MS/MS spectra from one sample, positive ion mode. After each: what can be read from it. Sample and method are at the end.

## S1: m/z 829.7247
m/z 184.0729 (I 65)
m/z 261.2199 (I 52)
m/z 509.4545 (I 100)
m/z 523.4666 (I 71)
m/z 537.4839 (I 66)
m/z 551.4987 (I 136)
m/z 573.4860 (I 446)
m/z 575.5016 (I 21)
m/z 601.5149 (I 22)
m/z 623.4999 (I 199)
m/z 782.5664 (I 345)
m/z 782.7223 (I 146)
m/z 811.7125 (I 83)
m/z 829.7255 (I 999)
Ion formula C53H97O6+; adduct and structure open. A better scan would help confirm this. Elutes at 10.2 min.

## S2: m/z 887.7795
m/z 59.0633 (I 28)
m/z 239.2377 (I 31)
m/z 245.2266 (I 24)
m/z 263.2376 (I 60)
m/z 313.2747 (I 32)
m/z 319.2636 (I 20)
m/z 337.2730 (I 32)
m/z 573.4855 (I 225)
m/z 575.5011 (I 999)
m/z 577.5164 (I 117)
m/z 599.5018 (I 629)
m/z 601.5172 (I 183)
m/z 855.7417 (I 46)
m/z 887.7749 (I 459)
Ion formula probably C55H103N2O6+. Another ion of the same compound would help confirm this. (p = 0.82). Elutes at 10.2 min.
Peaks:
  263.2376: C18H31O+
  577.5164: C32H69N2O6+
  887.7749: C55H103N2O6+ precursor

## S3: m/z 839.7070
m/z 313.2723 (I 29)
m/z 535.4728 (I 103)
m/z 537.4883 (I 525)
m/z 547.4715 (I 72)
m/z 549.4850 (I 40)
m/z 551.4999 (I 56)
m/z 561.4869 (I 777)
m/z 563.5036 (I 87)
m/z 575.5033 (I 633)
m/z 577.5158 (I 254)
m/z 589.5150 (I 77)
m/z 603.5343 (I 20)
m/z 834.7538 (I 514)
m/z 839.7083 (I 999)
Ion formula probably C52H96NaO6+. (p = 0.61). Elutes at 10.2 min.
Peaks:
  549.4850: C33H66NaO4+
  551.4999: C33H68NaO4+
  577.5158: C35H70NaO4+
  589.5150: C36H70NaO4+
  839.7083: C52H96NaO6+ precursor

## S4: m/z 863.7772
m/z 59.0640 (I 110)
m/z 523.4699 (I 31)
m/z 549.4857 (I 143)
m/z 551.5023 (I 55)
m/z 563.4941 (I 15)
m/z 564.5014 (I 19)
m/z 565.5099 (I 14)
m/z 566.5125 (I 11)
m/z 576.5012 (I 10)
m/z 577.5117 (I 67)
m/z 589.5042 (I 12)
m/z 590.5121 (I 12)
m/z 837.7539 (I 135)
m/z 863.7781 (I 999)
Ion formula probably C53H103N2O6+. Another ion of the same compound would help confirm this. Elutes at 10.3 min.

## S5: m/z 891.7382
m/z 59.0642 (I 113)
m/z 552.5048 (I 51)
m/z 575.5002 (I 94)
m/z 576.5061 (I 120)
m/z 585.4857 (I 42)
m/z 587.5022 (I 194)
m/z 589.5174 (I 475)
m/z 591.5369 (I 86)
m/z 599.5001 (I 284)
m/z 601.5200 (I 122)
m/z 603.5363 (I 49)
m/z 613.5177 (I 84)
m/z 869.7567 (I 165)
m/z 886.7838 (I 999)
Ion formula C56H100NaO6+; adduct and structure open. Another ion of the same compound would help confirm this. Elutes at 10.3 min.

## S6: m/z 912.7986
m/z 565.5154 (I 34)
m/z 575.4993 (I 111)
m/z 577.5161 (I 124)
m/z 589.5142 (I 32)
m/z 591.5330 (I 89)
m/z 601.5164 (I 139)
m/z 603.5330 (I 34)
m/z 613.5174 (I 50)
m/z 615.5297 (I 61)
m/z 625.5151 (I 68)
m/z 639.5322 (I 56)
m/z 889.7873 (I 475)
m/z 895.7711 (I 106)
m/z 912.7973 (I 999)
Ion formula C58H106NO6+; adduct and structure open. A better scan would help confirm this. Elutes at 10.4 min.

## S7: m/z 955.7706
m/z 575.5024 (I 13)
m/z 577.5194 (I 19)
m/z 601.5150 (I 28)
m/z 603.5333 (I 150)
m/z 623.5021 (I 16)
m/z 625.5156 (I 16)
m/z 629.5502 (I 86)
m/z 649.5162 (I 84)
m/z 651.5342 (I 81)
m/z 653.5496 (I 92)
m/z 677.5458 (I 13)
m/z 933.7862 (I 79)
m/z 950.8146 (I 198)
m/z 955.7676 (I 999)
Ion formula probably C61H104NaO6+. (p = 0.73). Elutes at 10.4 min.
Peaks:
  601.5150: C37H70NaO4+
  625.5156: C39H70NaO4+
  649.5162: C41H70NaO4+
  677.5458: C43H74NaO4+
  955.7676: C61H104NaO6+ precursor

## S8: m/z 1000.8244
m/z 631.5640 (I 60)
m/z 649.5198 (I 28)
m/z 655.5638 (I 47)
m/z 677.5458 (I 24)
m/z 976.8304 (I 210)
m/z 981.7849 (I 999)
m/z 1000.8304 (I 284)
Ion formula probably C63H111NNaO6+. Another ion of the same compound would help confirm this. Much of the strong signal is not assigned to this ion. Elutes at 10.5 min.

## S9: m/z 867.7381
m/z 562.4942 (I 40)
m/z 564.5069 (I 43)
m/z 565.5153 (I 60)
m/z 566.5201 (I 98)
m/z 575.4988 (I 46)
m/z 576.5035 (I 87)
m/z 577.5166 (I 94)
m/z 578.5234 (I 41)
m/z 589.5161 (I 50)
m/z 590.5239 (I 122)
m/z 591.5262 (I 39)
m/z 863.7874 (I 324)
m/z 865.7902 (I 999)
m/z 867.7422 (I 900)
Ion formula probably C56H99O6+. A better scan would help confirm this. Much of the strong signal is not assigned to this ion. Elutes at 10.5 min.

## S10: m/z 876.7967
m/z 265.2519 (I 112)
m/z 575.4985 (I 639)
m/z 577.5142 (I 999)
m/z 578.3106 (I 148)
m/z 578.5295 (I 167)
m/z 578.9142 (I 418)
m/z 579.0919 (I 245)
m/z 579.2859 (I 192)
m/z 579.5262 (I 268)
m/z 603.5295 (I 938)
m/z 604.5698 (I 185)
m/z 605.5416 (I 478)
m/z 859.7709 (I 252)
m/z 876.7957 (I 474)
Ion formula probably C55H106NO6+. Another ion of the same compound would help confirm this. Elutes at 10.5 min.

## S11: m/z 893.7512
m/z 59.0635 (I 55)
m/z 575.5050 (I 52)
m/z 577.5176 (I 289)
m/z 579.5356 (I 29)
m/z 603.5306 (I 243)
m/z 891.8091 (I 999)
Ion formula C56H102NaO6+; adduct and structure open. Another ion of the same compound would help confirm this. Elutes at 10.5 min.

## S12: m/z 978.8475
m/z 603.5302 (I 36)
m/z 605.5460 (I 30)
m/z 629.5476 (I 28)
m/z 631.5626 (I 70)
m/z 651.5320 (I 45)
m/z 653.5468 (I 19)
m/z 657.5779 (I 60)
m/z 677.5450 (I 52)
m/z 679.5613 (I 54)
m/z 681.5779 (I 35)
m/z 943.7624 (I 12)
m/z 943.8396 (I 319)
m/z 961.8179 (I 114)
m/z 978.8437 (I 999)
Ion formula C63H112NO6+; adduct and structure open. Likely class: Glycerolipids. A better scan would help confirm this. (p = 0.95). Elutes at 10.6 min.
Peaks:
  651.5320: C43H71O4+
  943.8396: C63H109NO4+•
  961.8179: C63H109O6+ (loss of NH3)
  978.8437: C63H112NO6+ precursor

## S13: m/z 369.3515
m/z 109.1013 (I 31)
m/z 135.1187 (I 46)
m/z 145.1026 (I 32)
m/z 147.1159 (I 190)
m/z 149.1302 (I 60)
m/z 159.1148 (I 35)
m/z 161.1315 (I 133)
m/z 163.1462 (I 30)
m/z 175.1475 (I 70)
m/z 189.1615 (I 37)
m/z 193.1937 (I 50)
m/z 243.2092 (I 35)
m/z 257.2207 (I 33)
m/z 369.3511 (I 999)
Ion formula C27H45+; adduct and structure open. A better scan would help confirm this. Elutes at 10.6 min.

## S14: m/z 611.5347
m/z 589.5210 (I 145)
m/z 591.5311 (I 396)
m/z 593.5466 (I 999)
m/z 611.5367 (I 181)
Likely inorganic or metal-containing ion. (p = 0.80). Elutes at 10.7 min.

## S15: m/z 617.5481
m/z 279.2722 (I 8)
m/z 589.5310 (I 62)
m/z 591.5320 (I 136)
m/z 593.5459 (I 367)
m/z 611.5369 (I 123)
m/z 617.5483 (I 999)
Likely inorganic or metal-containing ion. (p = 0.80). Elutes at 10.7 min.

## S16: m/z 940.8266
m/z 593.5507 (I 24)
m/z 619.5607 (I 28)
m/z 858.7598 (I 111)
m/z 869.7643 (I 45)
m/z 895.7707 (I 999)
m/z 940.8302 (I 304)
Ion formula probably C60H110NO6+. A better scan would help confirm this. Elutes at 10.7 min.

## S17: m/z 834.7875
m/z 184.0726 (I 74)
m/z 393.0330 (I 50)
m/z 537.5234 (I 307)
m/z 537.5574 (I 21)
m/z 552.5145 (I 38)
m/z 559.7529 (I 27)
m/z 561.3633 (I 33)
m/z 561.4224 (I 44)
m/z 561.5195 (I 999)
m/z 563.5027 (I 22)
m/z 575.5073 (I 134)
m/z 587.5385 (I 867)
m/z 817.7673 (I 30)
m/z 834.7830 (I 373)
Ion formula C53H104NO5+; adduct and structure open. Elutes at 10.7 min.

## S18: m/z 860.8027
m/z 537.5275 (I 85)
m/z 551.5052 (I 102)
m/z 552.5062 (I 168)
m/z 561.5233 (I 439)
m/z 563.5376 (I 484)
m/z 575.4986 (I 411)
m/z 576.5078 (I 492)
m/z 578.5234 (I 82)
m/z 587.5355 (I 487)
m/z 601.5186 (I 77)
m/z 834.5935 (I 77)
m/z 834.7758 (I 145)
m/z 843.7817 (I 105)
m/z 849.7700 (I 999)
Ion formula C55H106NO5+; adduct and structure open. Elutes at 10.7 min.

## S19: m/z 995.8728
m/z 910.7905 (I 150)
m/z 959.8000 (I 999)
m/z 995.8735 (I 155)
Ion formula C63H115N2O6+; adduct and structure open. Another ion of the same compound would help confirm this. Much of the strong signal is not assigned to this ion. Elutes at 10.8 min.

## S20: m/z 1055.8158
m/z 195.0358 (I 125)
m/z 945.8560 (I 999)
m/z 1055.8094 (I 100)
Ion formula probably C66H112NaO8+. Another ion of the same compound would help confirm this. Much of the strong signal is not assigned to this ion. Elutes at 10.8 min.

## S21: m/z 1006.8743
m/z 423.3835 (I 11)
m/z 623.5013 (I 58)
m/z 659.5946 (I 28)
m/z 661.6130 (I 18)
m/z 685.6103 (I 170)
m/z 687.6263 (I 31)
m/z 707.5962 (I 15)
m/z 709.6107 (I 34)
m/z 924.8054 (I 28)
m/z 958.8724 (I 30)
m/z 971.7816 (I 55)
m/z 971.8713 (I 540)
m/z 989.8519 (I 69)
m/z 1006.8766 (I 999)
Ion formula probably C65H116NO6+. Likely class: Glycerolipids. (p = 0.86). Elutes at 10.8 min.
Peaks:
  623.5013: C41H67O4+
  659.5946: C43H79O4+
  685.6103: C45H81O4+
  687.6263: C45H83O4+
  709.6107: C47H81O4+
  924.8054: C59H106NO6+ (loss of C6H10)
  971.8713: C65H113NO4+•
  989.8519: C65H113O6+ (loss of NH3)
  1006.8766: C65H116NO6+ precursor

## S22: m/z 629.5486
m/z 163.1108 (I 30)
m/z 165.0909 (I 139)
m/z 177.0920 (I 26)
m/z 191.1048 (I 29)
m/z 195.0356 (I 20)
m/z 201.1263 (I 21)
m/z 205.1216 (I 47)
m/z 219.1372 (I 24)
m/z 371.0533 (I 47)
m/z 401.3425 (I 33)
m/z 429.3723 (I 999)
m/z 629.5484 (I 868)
Ion formula probably C41H73O4+. (p = 0.80). Elutes at 10.9 min.
Peaks:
  165.0909: C10H13O2+
  205.1216: C13H17O2+
  429.3723: C29H49O2+
  629.5484: C41H73O4+ precursor

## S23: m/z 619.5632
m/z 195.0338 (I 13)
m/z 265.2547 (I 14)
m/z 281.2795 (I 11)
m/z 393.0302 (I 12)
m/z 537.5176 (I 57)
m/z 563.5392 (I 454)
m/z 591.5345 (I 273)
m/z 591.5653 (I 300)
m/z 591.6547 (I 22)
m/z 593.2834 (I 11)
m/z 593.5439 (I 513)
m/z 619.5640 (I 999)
Likely inorganic or metal-containing ion. (p = 0.80). Elutes at 10.9 min.

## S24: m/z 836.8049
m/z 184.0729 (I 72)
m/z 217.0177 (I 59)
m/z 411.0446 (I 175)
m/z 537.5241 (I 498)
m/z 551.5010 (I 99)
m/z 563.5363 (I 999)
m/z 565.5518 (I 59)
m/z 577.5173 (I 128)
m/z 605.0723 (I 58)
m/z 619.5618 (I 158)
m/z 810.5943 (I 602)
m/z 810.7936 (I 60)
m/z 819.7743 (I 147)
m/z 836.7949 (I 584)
Ion formula C53H106NO5+; adduct and structure open. Elutes at 10.9 min.

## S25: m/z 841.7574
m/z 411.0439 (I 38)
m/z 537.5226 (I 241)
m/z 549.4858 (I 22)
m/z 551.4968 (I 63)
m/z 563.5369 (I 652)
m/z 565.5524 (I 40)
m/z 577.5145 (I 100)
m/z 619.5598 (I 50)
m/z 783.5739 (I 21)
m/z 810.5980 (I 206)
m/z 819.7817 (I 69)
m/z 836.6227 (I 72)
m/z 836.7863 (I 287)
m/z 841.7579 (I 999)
Ion formula probably C53H102NaO5+. Elutes at 10.9 min.
Peaks:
  537.5226: C35H69O3+
  563.5369: C35H72NaO3+
  577.5145: C35H70NaO4+
  841.7579: C53H102NaO5+ precursor

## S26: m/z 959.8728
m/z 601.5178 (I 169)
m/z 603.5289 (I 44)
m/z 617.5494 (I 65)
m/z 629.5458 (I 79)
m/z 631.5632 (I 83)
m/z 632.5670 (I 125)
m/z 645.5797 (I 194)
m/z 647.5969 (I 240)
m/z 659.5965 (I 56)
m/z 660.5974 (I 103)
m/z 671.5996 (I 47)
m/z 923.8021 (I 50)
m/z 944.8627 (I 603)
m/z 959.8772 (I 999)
Ion formula C60H115N2O6+; adduct and structure open. Another ion of the same compound would help confirm this. Elutes at 10.9 min.

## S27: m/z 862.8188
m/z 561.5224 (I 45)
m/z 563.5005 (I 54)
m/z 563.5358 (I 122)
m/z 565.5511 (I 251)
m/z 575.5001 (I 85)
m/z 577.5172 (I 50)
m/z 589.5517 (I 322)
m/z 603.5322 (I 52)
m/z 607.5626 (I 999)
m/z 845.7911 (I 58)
Ion formula C55H108NO5+; adduct and structure open. Elutes at 11.0 min.

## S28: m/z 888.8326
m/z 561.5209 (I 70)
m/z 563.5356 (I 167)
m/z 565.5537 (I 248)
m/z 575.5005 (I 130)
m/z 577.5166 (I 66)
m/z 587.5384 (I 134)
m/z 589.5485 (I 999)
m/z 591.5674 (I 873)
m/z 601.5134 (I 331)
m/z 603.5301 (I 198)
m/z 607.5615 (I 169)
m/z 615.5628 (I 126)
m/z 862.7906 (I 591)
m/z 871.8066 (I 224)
Ion formula C57H110NO5+; adduct and structure open. A better scan would help confirm this. Elutes at 11.0 min.

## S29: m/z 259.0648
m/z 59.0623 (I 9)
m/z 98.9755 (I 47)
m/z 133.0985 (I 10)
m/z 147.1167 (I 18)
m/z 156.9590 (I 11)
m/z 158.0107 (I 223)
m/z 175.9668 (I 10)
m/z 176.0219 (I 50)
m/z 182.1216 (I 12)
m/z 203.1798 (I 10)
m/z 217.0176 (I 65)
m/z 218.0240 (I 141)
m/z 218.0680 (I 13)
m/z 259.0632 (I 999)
Likely iron adduct ion: FeC13H17NO+. (p = 0.67). Elutes at 11.1 min.

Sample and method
Sample origin: Rattus norvegicus
Preparation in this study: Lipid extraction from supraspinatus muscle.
Run details: time: 60 days after surgery; health: rotator cuff tear; setting: left shoulder; material: supraspinatus muscle
Data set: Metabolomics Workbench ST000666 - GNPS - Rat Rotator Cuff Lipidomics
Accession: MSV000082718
